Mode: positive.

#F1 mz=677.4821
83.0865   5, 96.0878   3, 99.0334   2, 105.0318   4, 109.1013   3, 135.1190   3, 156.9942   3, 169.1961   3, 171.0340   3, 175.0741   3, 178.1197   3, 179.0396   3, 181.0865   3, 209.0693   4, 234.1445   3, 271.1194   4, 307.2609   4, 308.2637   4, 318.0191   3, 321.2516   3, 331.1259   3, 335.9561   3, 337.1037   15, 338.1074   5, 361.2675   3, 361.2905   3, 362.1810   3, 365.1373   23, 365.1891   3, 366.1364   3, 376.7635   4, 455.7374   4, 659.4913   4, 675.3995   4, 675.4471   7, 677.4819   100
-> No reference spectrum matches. No confident formula. By mass alone: 169.1961 C12H25+, 109.1013 C8H13+, 83.0865 C6H11+. Retention time: 6.8 min.

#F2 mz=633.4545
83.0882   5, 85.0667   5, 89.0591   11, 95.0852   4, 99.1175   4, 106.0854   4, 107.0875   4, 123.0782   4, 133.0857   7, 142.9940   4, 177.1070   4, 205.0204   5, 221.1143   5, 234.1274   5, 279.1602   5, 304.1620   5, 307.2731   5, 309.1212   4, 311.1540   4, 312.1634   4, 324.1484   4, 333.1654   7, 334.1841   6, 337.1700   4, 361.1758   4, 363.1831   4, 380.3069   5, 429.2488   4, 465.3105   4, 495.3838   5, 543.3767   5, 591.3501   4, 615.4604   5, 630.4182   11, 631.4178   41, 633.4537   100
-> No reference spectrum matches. No confident formula. By mass alone: 99.1175 C7H15+, 95.0852 C7H11+. Retention time: 6.8 min.

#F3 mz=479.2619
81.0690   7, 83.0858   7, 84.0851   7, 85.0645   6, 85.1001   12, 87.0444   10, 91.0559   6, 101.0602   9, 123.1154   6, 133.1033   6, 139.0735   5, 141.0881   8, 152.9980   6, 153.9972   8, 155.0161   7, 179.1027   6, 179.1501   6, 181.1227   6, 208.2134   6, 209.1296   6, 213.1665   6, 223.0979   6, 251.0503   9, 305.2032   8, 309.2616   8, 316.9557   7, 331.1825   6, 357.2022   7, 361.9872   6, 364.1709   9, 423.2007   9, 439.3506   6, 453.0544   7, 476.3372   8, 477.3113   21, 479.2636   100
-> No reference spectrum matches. No confident formula. Losses from the precursor: C4H8 to 423.2007. By mass alone: 101.0602 C5H9O2+, 87.0444 C4H7O2+, 83.0858 C6H11+. Retention time: 7.1 min.

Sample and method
Source: Homo sapiens
MS platform: maXis
Study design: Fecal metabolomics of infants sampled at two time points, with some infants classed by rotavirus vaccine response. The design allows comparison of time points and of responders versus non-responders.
Recent antibiotic use: Never
Material: stool
Extract: ethanol extraction
Clinical group: rotavirus vaccine responder
Dataset: CMI - UVA Fecal Metabolomics 10.11.2018
Tags: CMI, GNPS, Fecal, Metabolomics
Accession: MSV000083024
